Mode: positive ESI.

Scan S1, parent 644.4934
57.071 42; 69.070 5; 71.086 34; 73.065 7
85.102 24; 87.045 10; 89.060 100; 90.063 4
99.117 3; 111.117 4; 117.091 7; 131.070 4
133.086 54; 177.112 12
Tentatively CCCCCCCCCCCCOCCOCCOCCOCCOCCOCCOCCOCCOCCOCCO or a related isomer (C32H66O11, [M+NH4]+). Class: Organooxygen compounds. Estimated probability 0.54. It comes off at 5.6 min.
Structure candidates for C32H66O11 [M+NH4]+, most likely first: CCCCCCCCCCCCOCCOCCOCCOCCOCCOCCOCCOCCOCCOCCO 0.54 | not listed 0.46
Annotated peaks: 177.112 = C8H17O4+ | 133.086 = C6H13O3+ | 117.091 = C6H13O2+ | 89.060 = C4H9O2+ | 87.045 = C4H7O2+ | 85.102 = C6H13+ | 73.065 = C4H9O+ | 71.086 = C5H11+ | 69.070 = C5H9+ | 57.071 = C4H9+

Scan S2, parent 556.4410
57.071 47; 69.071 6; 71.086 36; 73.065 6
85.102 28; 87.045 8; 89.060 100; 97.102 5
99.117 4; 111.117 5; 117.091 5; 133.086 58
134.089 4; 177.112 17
[M+NH4]+ of C28H58O9; probably Octaethylene glycol monododecyl ether, CCCCCCCCCCCCOCCOCCOCCOCCOCCOCCOCCOCCO or a near isomer. Class: Organooxygen compounds. Estimated probability 0.74. It comes off at 5.6 min.
Structure candidates for C28H58O9 [M+NH4]+, most likely first: Octaethylene glycol monododecyl ether, CCCCCCCCCCCCOCCOCCOCCOCCOCCOCCOCCOCCO 0.74 | not listed 0.26
Annotated peaks: 177.112 = C8H17O4+ | 133.086 = C6H13O3+ | 117.091 = C6H13O2+ | 111.117 = C8H15+ | 97.102 = C7H13+ | 89.060 = C4H9O2+ | 87.045 = C4H7O2+ | 85.102 = C6H13+ | 73.065 = C4H9O+ | 71.086 = C5H11+ | 69.071 = C5H9+ | 57.071 = C4H9+

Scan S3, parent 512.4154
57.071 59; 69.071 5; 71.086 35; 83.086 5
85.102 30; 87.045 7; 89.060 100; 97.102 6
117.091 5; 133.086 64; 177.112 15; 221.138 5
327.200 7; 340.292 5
Tentatively Dodecylheptaglycol, CCCCCCCCCCCCOCCOCCOCCOCCOCCOCCOCCO or a related isomer (C26H54O8, [M+NH4]+). Class: Organooxygen compounds. Estimated probability 0.54. It comes off at 5.6 min.
Structure candidates for C26H54O8 [M+NH4]+, most likely first: Dodecylheptaglycol, CCCCCCCCCCCCOCCOCCOCCOCCOCCOCCOCCO 0.54 | not listed 0.46
Annotated peaks: 221.138 = C10H21O5+ | 177.112 = C8H17O4+ | 133.086 = C6H13O3+ | 117.091 = C6H13O2+ | 97.102 = C7H13+ | 89.060 = C4H9O2+ | 87.045 = C4H7O2+ | 85.102 = C6H13+ | 83.086 = C6H11+ | 71.086 = C5H11+ | 69.071 = C5H9+ | 57.071 = C4H9+

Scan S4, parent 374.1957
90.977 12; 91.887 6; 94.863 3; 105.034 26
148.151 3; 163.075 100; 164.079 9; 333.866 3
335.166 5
Ion C21H28NO5+, likely [M+NH4]+ of C21H24O5; structure open. Class: Benzene and substituted derivatives. Estimated probability 0.89. It comes off at 5.7 min.
Structure candidates for C21H24O5 [M+NH4]+, most likely first: CC(COC(C)C(C)OC(=O)c1ccccc1)OC(=O)c1ccccc1 (in silico) 0.16 | not listed 0.84
Annotated peaks: 163.075 = C10H11O2+ | 105.034 = C7H5O+

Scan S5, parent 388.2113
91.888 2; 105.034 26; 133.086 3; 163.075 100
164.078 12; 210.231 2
Ion formula probably C22H30NO5+. Estimated probability 0.90. It comes off at 5.7 min.
Annotated peaks: 163.075 = C10H11O2+ | 105.034 = C7H5O+

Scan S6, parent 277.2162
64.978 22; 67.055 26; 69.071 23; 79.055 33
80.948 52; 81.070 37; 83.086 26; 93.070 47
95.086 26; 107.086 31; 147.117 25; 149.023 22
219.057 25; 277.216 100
Ion formula C18H29O2+; adduct and structure open. Estimated probability 1.00. It comes off at 5.7 min.
Annotated peaks: 277.216 = C18H29O2+ (precursor) | 147.117 = C11H15+ | 107.086 = C8H11+ | 95.086 = C7H11+ | 93.070 = C7H9+ | 83.086 = C6H11+ | 81.070 = C6H9+ | 79.055 = C6H7+ | 69.071 = C5H9+ | 67.055 = C5H7+

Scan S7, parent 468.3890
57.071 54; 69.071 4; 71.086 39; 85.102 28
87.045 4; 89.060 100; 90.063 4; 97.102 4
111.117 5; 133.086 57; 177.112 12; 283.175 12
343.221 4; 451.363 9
Tentatively Hexaethylene glycol monododecyl ether, CCCCCCCCCCCCOCCOCCOCCOCCOCCOCCO or a related isomer (C24H50O7, [M+NH4]+). Class: Organooxygen compounds. Estimated probability 0.57. It comes off at 5.7 min.
Structure candidates for C24H50O7 [M+NH4]+, most likely first: Hexaethylene glycol monododecyl ether, CCCCCCCCCCCCOCCOCCOCCOCCOCCOCCO 0.57 | not listed 0.43
Annotated peaks: 451.363 = C24H51O7+ loss of NH3 | 283.175 = C12H27O7+ | 111.117 = C8H15+ | 97.102 = C7H13+ | 87.045 = C4H7O2+ | 85.102 = C6H13+ | 71.086 = C5H11+ | 69.071 = C5H9+ | 57.071 = C4H9+

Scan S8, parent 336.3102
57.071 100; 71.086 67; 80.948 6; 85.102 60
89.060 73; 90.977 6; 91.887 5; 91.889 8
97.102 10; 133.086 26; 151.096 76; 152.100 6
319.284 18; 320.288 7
[M+NH4]+ of C18H38O4; probably Triethylene Glycol Monododecyl Ether, CCCCCCCCCCCCOCCOCCOCCO or a near isomer. Class: Organooxygen compounds. Estimated probability 0.77. It comes off at 5.7 min.
Structure candidates for C18H38O4 [M+NH4]+, most likely first: Triethylene Glycol Monododecyl Ether, CCCCCCCCCCCCOCCOCCOCCO 0.77 | 2-[2-[2-(10-methylundecoxy)ethoxy]ethoxy]ethanol, CC(C)CCCCCCCCCOCCOCCOCCO 0.03 | not listed 0.20
Annotated peaks: 319.284 = C18H39O4+ loss of NH3 | 151.096 = C6H15O4+ | 97.102 = C7H13+ | 85.102 = C6H13+ | 71.086 = C5H11+ | 57.071 = C4H9+

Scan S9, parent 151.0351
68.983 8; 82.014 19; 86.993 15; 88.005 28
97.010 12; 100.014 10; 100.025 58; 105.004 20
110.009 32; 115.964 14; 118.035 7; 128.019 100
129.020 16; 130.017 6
Reads as magnesium adduct ion (MgC5H7N2O2+). This scan alone may not settle the call. Estimated probability 0.77. It comes off at 5.7 min.

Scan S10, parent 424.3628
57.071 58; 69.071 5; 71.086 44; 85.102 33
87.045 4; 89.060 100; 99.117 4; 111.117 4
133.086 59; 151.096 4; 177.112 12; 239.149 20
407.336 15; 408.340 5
Tentatively Laureth-5, CCCCCCCCCCCCOCCOCCOCCOCCOCCO or a related isomer (C22H46O6, [M+NH4]+). Class: Organooxygen compounds. Estimated probability 0.69. It comes off at 5.7 min.
Structure candidates for C22H46O6 [M+NH4]+, most likely first: Laureth-5, CCCCCCCCCCCCOCCOCCOCCOCCOCCO 0.69 | CCCCCC(C)CCCCCOCCOCCOCCOCCOCCO 0.07 | CCCCCCCCC(C)CCOCCOCCOCCOCCOCCO 0.06 | CCCCCCC(C)CCCCOCCOCCOCCOCCOCCO 0.03 | not listed 0.15
Annotated peaks: 407.336 = C22H47O6+ loss of NH3 | 239.149 = C10H23O6+ | 111.117 = C8H15+ | 87.045 = C4H7O2+ | 85.102 = C6H13+ | 71.086 = C5H11+ | 69.071 = C5H9+ | 57.071 = C4H9+

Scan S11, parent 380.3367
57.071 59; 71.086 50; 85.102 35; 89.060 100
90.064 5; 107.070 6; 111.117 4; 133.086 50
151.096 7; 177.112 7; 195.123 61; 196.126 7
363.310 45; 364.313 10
[M+NH4]+ of C20H42O5; probably 3,6,9,12-Tetraoxatetracosan-1-ol, CCCCCCCCCCCCOCCOCCOCCOCCO or a near isomer. Class: Organooxygen compounds. Estimated probability 0.79. It comes off at 5.8 min.
Structure candidates for C20H42O5 [M+NH4]+, most likely first: 3,6,9,12-Tetraoxatetracosan-1-ol, CCCCCCCCCCCCOCCOCCOCCOCCO 0.79 | 2-[2-[2-[2-(5-methylundecoxy)ethoxy]ethoxy]ethoxy]ethanol, CCCCCCC(C)CCCCOCCOCCOCCOCCO 0.05 | not listed 0.16
Annotated peaks: 363.310 = C20H43O5+ loss of NH3 | 195.123 = C8H19O5+ | 151.096 = C6H15O4+ | 111.117 = C8H15+ | 107.070 = C4H11O3+ | 85.102 = C6H13+ | 71.086 = C5H11+ | 57.071 = C4H9+

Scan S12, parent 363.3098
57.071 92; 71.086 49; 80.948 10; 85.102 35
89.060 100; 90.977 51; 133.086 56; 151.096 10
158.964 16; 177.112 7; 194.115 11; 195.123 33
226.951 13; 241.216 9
Tentatively 3,6,9,12-Tetraoxatetracosan-1-ol, CCCCCCCCCCCCOCCOCCOCCOCCO or a related isomer (C20H42O5, [M+H]+). Class: Organooxygen compounds. Estimated probability 0.59. It comes off at 5.8 min.
Structure candidates for C20H42O5 [M+H]+, most likely first: 3,6,9,12-Tetraoxatetracosan-1-ol, CCCCCCCCCCCCOCCOCCOCCOCCO 0.59 | 2-[2-[2-[2-(3-methylundecoxy)ethoxy]ethoxy]ethoxy]ethanol, CCCCCCCCC(C)CCOCCOCCOCCOCCO 0.04 | 2-[2-[2-[2-(5-methylundecoxy)ethoxy]ethoxy]ethoxy]ethanol, CCCCCCC(C)CCCCOCCOCCOCCOCCO 0.03 | not listed 0.34
Annotated peaks: 195.123 = C8H19O5+ | 151.096 = C6H15O4+ | 85.102 = C6H13+ | 71.086 = C5H11+ | 57.071 = C4H9+

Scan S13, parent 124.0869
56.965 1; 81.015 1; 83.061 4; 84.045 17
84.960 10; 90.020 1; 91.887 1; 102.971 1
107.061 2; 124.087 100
Ion formula probably C6H10N3+. It comes off at 5.8 min.

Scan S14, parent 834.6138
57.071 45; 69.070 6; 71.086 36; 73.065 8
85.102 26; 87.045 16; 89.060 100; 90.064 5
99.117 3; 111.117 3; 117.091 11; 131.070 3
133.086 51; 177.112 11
Ion C41H88NO15+, likely [M+NH4]+ of C41H84O15; structure open. Class: Organooxygen compounds. Estimated probability 0.83. It comes off at 5.8 min.
Structure candidates for C41H84O15 [M+NH4]+, most likely first: CCCCCCCCCCCCCOCCOCCOCCOCCOCCOCCOCCOCCOCCOCCOCCOCCOCCOCCO 0.28 | CC(C)CCCCCCCCCCOCCOCCOCCOCCOCCOCCOCCOCCOCCOCCOCCOCCOCCOCCO 0.06 | not listed 0.66
Annotated peaks: 177.112 = C8H17O4+ | 133.086 = C6H13O3+ | 117.091 = C6H13O2+ | 89.060 = C4H9O2+ | 87.045 = C4H7O2+ | 85.102 = C6H13+ | 73.065 = C4H9O+ | 71.086 = C5H11+ | 69.070 = C5H9+ | 57.071 = C4H9+

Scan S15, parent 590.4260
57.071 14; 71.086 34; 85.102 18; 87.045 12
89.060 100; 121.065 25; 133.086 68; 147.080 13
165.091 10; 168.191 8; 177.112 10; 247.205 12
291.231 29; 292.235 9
Tentatively CCCCCCCCCc1ccc(OCCOCCOCCOCCOCCOCCOCCOCCO)cc1 or a related isomer (C31H56O9, [M+NH4]+). Class: Phenol ethers. Estimated probability 0.53. It comes off at 5.8 min.
Structure candidates for C31H56O9 [M+NH4]+, most likely first: CCCCCCCCCc1ccc(OCCOCCOCCOCCOCCOCCOCCOCCO)cc1 0.42 | CCCCCCC(C)(C)c1ccc(OCCOCCOCCOCCOCCOCCOCCOCCO)cc1 0.07 | CCC(C)CCC(CC)c1ccc(OCCOCCOCCOCCOCCOCCOCCOCCO)cc1 0.03 | not listed 0.48
Annotated peaks: 291.231 = C19H31O2+ | 247.205 = C17H27O+ | 165.091 = C10H13O2+ | 147.080 = C10H11O+ | 121.065 = C8H9O+ | 87.045 = C4H7O2+ | 85.102 = C6H13+ | 71.086 = C5H11+ | 57.071 = C4H9+

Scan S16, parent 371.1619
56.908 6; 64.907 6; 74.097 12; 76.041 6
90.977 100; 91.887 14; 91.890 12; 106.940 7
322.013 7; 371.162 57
Reads as metal adduct ion. This scan alone may not settle the call. Estimated probability 0.84. It comes off at 5.8 min.

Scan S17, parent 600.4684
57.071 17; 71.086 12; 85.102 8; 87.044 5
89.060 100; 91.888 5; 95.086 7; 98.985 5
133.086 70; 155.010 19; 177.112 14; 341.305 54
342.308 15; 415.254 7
[M+NH4]+ of C30H62O10; probably Polidocanol, CCCCCCCCCCCCOCCOCCOCCOCCOCCOCCOCCOCCOCCO or a near isomer. Class: Organooxygen compounds. Estimated probability 0.75. It comes off at 5.9 min.
Structure candidates for C30H62O10 [M+NH4]+, most likely first: Polidocanol, CCCCCCCCCCCCOCCOCCOCCOCCOCCOCCOCCOCCOCCO 0.75 | CCCCCCCCCCCCC(O)COCCOCCOCCOCCOCCOCCOCCOCCO 0.03 | not listed 0.22
Annotated peaks: 415.254 = C18H39O10+ | 177.112 = C8H17O4+ | 133.086 = C6H13O3+ | 95.086 = C7H11+ | 89.060 = C4H9O2+ | 87.044 = C4H7O2+ | 85.102 = C6H13+ | 71.086 = C5H11+ | 57.071 = C4H9+

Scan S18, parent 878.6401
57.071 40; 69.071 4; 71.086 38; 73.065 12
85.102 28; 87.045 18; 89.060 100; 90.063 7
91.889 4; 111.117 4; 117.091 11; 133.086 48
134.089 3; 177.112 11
Tentatively CCCCCCCCCCCCCOCCOCCOCCOCCOCCOCCOCCOCCOCCOCCOCCOCCOCCOCCOCCO or a related isomer (C43H88O16, [M+NH4]+). Class: Organooxygen compounds. Estimated probability 0.51. It comes off at 5.9 min.
Structure candidates for C43H88O16 [M+NH4]+, most likely first: CCCCCCCCCCCCCOCCOCCOCCOCCOCCOCCOCCOCCOCCOCCOCCOCCOCCOCCOCCO 0.28 | CC(C)CCCCCCCCCCOCCOCCOCCOCCOCCOCCOCCOCCOCCOCCOCCOCCOCCOCCOCCO 0.07 | not listed 0.65
Annotated peaks: 177.112 = C8H17O4+ | 133.086 = C6H13O3+ | 117.091 = C6H13O2+ | 111.117 = C8H15+ | 89.060 = C4H9O2+ | 87.045 = C4H7O2+ | 85.102 = C6H13+ | 73.065 = C4H9O+ | 71.086 = C5H11+ | 57.071 = C4H9+

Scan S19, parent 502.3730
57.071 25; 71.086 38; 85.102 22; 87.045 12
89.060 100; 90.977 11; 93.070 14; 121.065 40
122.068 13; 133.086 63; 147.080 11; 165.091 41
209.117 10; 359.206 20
Tentatively CCCCCCCCCc1ccc(OCCOCCOCCOCCOCCOCCO)cc1 or a related isomer (C27H48O7, [M+NH4]+). Class: Benzene and substituted derivatives. Estimated probability 0.51. It comes off at 5.9 min.
Structure candidates for C27H48O7 [M+NH4]+, most likely first: CCCCCCC(C)(C)c1ccc(OCCOCCOCCOCCOCCOCCO)cc1 0.21 | CCCCCCCCCc1ccc(OCCOCCOCCOCCOCCOCCO)cc1 0.14 | not listed 0.65
Annotated peaks: 359.206 = C18H31O7+ | 209.117 = C12H17O3+ | 165.091 = C10H13O2+ | 147.080 = C10H11O+ | 121.065 = C8H9O+ | 93.070 = C7H9+ | 87.045 = C4H7O2+ | 85.102 = C6H13+ | 71.086 = C5H11+ | 57.071 = C4H9+

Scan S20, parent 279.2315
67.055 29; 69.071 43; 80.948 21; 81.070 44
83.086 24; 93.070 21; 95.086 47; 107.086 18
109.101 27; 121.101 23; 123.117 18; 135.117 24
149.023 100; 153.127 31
Ion formula C18H31O2+; adduct and structure open. Class: Fatty Acyls. Estimated probability 1.00. It comes off at 5.9 min.
Annotated peaks: 153.127 = C10H17O+ | 135.117 = C10H15+ | 123.117 = C9H15+ | 121.101 = C9H13+ | 109.101 = C8H13+ | 107.086 = C8H11+ | 95.086 = C7H11+ | 93.070 = C7H9+ | 83.086 = C6H11+ | 81.070 = C6H9+ | 69.071 = C5H9+ | 67.055 = C5H7+

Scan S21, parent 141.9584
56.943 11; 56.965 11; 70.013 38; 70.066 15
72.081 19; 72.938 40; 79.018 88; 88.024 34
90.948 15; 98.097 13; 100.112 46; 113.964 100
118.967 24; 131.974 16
Reads as inorganic or metal-containing ion. This scan alone may not settle the call. Estimated probability 0.78. It comes off at 5.9 min.

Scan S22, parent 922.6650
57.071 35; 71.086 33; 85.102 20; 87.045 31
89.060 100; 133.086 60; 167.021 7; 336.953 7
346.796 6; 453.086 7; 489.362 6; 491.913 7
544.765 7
Tentatively CCCCCCCCCCCCCOCCOCCOCCOCCOCCOCCOCCOCCOCCOCCOCCOCCOCCOCCOCCOCCO or a related isomer (C45H92O17, [M+NH4]+). Estimated probability 0.51. It comes off at 5.9 min.
Structure candidates for C45H92O17 [M+NH4]+, most likely first: CCCCCCCCCCCCCOCCOCCOCCOCCOCCOCCOCCOCCOCCOCCOCCOCCOCCOCCOCCOCCO 0.33 | CC(C)CCCCCCCCCCOCCOCCOCCOCCOCCOCCOCCOCCOCCOCCOCCOCCOCCOCCOCCOCCO 0.09 | not listed 0.58
Annotated peaks: 133.086 = C6H13O3+ | 89.060 = C4H9O2+ | 87.045 = C4H7O2+ | 85.102 = C6H13+ | 71.086 = C5H11+ | 57.071 = C4H9+

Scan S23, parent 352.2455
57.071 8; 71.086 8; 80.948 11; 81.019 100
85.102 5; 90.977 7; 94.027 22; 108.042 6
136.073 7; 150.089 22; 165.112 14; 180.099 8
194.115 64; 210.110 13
Ion C18H35NNaO4+, likely [M+Na]+ of C18H35NO4; structure open. Estimated probability 0.76. It comes off at 5.9 min.
Structure candidates for C18H35NO4 [M+Na]+, most likely first: CCCCCCCCC1OOC(CCCCCCCC(N)=O)O1 (in silico) 0.19 | not listed 0.81
Annotated peaks: 210.110 = C9H17NNaO3+ | 194.115 = C9H17NNaO2+ | 180.099 = C8H15NNaO2+ | 165.112 = C7H17O4+ | 150.089 = C7H13NNaO+ | 136.073 = C6H11NNaO+ | 108.042 = C4H7NNaO+ | 94.027 = C3H5NNaO+ | 85.102 = C6H13+ | 81.019 = CH5O4+ | 71.086 = C5H11+ | 57.071 = C4H9+

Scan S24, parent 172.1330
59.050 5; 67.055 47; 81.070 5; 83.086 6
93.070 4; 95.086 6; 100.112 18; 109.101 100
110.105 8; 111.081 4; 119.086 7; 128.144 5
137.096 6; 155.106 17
Ion C9H18NO2+, likely [M+NH4]+ of C9H14O2; structure open. Estimated probability 0.89. It comes off at 6.0 min.
Annotated peaks: 155.106 = C9H15O2+ loss of NH3 | 137.096 = C9H13O+ loss of H2O + NH3 | 119.086 = C9H11+ loss of 2 H2O + NH3 | 111.081 = C7H11O+ loss of C2H7NO | 109.101 = C8H13+ loss of CH5NO2 | 95.086 = C7H11+ loss of C2H7NO2 | 83.086 = C6H11+ loss of C3H7NO2 | 81.070 = C6H9+ loss of C3H9NO2 | 67.055 = C5H7+ | 59.050 = C3H7O+

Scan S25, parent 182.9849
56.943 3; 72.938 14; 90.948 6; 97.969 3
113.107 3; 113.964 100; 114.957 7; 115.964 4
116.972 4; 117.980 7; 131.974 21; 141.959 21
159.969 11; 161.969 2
Reads as inorganic or metal-containing ion. Estimated probability 0.80. It comes off at 6.0 min.

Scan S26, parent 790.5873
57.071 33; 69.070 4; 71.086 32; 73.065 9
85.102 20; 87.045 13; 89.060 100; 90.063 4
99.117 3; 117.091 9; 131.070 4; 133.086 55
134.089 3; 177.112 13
Ion C39H84NO14+, likely [M+NH4]+ of C39H80O14; structure open. Class: Organooxygen compounds. Estimated probability 0.90. It comes off at 6.0 min.
Structure candidates for C39H80O14 [M+NH4]+, most likely first: CCCCCCCCCCCCCOCCOCCOCCOCCOCCOCCOCCOCCOCCOCCOCCOCCOCCO 0.26 | CC(C)CCCCCCCCCCOCCOCCOCCOCCOCCOCCOCCOCCOCCOCCOCCOCCOCCO 0.05 | not listed 0.69
Annotated peaks: 177.112 = C8H17O4+ | 133.086 = C6H13O3+ | 117.091 = C6H13O2+ | 89.060 = C4H9O2+ | 87.045 = C4H7O2+ | 85.102 = C6H13+ | 73.065 = C4H9O+ | 71.086 = C5H11+ | 69.070 = C5H9+ | 57.071 = C4H9+

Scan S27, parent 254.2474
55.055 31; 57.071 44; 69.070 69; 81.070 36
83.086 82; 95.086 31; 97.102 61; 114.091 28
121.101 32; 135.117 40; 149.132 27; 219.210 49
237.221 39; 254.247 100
Ion C16H32NO+, likely [M+H]+ of C16H31NO; structure open. Class: Fatty Acyls. Estimated probability 0.75. It comes off at 6.0 min.
Annotated peaks: 254.247 = C16H32NO+ (precursor) | 237.221 = C16H29O+ loss of NH3 | 219.210 = C16H27+ loss of H2O + NH3 | 135.117 = C10H15+ | 121.101 = C9H13+ | 114.091 = C6H12NO+ | 97.102 = C7H13+ | 95.086 = C7H11+ | 83.086 = C6H11+ | 81.070 = C6H9+ | 69.070 = C5H9+ | 57.071 = C4H9+ | 55.055 = C4H7+

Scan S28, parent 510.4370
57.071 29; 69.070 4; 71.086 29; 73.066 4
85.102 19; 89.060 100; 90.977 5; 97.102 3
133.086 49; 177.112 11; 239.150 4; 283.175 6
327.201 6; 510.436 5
Tentatively CCCCCCCCCCCCCCCOCCOCCOCCOCCOCCOCCO or a related isomer (C27H56O7, [M+NH4]+). Class: Organooxygen compounds. Estimated probability 0.64. It comes off at 6.0 min.
Structure candidates for C27H56O7 [M+NH4]+, most likely first: CCCCCCCCCCCCCCCOCCOCCOCCOCCOCCOCCO 0.64 | not listed 0.36
Annotated peaks: 510.436 = C27H60NO7+ (precursor) | 283.175 = C12H27O7+ | 239.150 = C10H23O6+ | 85.102 = C6H13+ | 71.086 = C5H11+ | 69.070 = C5H9+ | 57.071 = C4H9+

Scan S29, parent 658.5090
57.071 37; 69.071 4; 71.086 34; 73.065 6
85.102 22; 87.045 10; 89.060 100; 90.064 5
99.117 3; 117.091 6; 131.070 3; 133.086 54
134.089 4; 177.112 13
Tentatively C13-Alcohol-10-ethoxylate, CCCCCCCCCCCCCOCCOCCOCCOCCOCCOCCOCCOCCOCCOCCO or a related isomer (C33H68O11, [M+NH4]+). Class: Organooxygen compounds. Estimated probability 0.52. It comes off at 6.0 min.
Structure candidates for C33H68O11 [M+NH4]+, most likely first: C13-Alcohol-10-ethoxylate, CCCCCCCCCCCCCOCCOCCOCCOCCOCCOCCOCCOCCOCCOCCO 0.38 | CC(C)CCCCCCCCCCOCCOCCOCCOCCOCCOCCOCCOCCOCCOCCO 0.04 | not listed 0.58
Annotated peaks: 177.112 = C8H17O4+ | 133.086 = C6H13O3+ | 117.091 = C6H13O2+ | 89.060 = C4H9O2+ | 87.045 = C4H7O2+ | 85.102 = C6H13+ | 73.065 = C4H9O+ | 71.086 = C5H11+ | 57.071 = C4H9+

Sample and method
Sample origin: Homo sapiens
MS platform: Q Exactive
Study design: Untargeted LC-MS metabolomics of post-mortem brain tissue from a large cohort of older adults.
Material: brain tissue
Dataset: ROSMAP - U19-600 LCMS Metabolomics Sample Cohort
